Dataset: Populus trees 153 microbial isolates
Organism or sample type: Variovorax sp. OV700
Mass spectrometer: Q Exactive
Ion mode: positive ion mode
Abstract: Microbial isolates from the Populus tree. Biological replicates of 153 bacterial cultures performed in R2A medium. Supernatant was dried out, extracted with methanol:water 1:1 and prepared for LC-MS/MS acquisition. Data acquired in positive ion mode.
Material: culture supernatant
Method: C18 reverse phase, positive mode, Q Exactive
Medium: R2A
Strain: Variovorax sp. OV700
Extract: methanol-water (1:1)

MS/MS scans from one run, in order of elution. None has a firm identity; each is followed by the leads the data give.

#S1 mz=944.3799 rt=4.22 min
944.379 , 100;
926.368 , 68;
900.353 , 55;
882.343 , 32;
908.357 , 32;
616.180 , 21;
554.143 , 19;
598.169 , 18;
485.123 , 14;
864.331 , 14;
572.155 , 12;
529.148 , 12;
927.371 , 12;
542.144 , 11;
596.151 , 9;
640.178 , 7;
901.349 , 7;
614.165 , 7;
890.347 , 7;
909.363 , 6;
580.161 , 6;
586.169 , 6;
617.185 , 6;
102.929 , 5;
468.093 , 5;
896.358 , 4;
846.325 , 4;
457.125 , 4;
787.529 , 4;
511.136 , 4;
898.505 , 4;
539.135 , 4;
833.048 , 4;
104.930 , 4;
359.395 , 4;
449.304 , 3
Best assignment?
Neutral losses: H2O to 926.368, 2 H2O to 908.357.

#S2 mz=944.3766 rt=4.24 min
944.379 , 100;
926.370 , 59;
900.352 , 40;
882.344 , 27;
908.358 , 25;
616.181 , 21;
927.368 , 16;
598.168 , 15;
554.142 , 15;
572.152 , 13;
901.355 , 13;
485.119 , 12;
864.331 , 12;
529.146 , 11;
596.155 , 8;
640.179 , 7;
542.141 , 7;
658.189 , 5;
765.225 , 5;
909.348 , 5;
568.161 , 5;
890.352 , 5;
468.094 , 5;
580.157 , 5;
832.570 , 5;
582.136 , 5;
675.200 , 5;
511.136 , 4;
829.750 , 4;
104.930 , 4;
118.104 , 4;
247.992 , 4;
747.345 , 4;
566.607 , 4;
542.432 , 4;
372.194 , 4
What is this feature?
Neutral losses: 2 H2O to 908.358.

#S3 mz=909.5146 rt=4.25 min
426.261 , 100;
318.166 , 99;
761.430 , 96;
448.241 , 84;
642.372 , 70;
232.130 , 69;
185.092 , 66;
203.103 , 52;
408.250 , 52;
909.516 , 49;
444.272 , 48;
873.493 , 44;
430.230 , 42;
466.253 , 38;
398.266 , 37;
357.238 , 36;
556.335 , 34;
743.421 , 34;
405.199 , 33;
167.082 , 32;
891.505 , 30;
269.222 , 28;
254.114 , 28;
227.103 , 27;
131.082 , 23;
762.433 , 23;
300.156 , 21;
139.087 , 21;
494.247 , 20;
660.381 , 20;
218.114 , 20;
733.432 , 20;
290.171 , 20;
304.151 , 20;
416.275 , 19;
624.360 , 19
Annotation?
Neutral losses: H2O to 891.505, 2 H2O to 873.493. Fragments with one fitting formula: 167.082 C8H11N2O2+, 139.087 C7H11N2O+, 131.082 C5H11N2O2+.

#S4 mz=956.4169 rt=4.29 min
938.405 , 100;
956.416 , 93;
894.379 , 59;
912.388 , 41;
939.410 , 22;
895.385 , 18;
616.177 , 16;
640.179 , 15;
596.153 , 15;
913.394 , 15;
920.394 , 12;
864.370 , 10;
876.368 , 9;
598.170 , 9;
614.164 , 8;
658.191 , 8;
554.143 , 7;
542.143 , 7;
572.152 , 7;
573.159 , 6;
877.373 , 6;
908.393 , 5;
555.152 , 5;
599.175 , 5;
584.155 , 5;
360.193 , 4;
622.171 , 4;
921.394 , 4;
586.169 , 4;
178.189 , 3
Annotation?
Neutral losses: H2O to 938.405, 2 H2O to 920.394.

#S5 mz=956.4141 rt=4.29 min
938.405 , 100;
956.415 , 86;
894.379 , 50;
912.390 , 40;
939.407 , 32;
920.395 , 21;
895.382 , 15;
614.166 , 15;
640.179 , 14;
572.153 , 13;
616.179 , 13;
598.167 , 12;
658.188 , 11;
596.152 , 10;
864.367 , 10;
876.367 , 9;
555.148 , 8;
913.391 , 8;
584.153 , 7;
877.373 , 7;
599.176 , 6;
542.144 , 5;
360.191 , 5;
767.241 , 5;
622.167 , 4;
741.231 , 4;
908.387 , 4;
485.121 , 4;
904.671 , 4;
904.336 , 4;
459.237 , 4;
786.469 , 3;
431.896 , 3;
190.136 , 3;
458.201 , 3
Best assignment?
Neutral losses: H2O to 938.405, 2 H2O to 920.395.

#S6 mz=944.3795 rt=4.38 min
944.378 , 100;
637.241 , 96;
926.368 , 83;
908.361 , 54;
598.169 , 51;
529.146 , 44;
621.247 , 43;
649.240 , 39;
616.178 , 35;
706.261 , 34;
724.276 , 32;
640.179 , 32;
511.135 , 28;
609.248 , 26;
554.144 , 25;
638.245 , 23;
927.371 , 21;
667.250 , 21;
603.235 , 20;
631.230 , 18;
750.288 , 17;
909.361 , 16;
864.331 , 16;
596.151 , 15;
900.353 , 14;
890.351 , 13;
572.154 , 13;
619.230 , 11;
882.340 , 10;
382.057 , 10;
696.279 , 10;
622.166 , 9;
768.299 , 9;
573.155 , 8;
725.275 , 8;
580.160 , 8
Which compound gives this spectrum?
Neutral losses: H2O to 926.368, 2 H2O to 908.361.

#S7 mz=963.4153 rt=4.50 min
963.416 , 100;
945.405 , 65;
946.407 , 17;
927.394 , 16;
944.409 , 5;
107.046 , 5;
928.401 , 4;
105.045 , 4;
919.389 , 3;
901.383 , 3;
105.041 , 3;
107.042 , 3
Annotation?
Neutral losses: H2O to 945.405, 2 H2O to 927.394. Fragments with one fitting formula: 105.045 C6H5N2+.

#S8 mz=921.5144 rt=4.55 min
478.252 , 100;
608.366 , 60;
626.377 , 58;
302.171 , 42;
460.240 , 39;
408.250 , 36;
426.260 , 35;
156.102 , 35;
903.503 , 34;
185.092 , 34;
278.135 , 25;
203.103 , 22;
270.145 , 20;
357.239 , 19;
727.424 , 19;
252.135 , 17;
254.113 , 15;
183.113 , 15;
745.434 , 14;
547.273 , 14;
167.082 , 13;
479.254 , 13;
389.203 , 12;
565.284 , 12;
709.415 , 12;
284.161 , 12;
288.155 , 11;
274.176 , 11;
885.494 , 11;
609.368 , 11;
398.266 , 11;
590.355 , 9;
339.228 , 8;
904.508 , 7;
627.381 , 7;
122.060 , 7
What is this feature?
Neutral losses: H2O to 903.503, 2 H2O to 885.494. Fragments with one fitting formula: 167.082 C8H11N2O2+, 156.102 C8H14NO2+, 122.060 C7H8NO+.
